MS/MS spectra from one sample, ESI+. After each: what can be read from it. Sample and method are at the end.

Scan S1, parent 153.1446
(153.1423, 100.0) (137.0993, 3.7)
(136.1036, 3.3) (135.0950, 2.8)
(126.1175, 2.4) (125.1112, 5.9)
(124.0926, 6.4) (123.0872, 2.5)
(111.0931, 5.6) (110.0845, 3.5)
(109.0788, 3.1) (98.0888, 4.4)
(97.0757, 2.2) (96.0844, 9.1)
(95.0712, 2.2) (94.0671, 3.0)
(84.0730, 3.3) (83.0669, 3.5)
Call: No confident match or formula. It comes off at 731 s.

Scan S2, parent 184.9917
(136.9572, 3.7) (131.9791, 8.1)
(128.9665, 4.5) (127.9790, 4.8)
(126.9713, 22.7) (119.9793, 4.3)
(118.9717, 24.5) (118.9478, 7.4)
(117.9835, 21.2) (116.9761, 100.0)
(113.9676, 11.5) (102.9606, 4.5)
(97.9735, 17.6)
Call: Likely inorganic or metal-containing ion. It comes off at 744 s.

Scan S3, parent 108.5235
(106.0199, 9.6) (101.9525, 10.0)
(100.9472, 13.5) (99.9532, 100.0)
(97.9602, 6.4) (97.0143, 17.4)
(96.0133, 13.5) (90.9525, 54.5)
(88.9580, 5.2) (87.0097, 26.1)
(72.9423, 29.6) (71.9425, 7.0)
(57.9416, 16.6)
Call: Likely inorganic or metal-containing ion. It comes off at 744 s.

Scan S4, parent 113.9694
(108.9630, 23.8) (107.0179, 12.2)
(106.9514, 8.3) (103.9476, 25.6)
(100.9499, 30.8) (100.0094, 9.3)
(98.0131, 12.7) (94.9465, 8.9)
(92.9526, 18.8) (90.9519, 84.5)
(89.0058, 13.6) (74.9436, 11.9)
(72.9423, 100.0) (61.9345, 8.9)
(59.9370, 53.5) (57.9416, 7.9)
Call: Likely inorganic or metal-containing ion. It comes off at 744 s.

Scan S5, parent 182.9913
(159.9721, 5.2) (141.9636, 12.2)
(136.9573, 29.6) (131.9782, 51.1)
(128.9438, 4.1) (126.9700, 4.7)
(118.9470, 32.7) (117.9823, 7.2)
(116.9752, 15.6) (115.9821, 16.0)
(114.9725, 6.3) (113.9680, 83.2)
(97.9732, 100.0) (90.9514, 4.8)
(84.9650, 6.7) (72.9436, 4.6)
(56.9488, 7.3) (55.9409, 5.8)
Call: Likely inorganic or metal-containing ion. It comes off at 750 s.

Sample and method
Source: Mus musculus
MS platform: impact
Study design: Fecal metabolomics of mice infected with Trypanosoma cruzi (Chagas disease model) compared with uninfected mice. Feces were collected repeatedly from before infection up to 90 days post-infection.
Sample: infection phase: post; treatment: uninfected control; extract: 50% methanol; material: feces; latitude and longitude as deposited: 32.84 N, 117.26 W; time: day 10 post-infection; method: LC-MS C18 positive ESI, maXis Impact; health: healthy
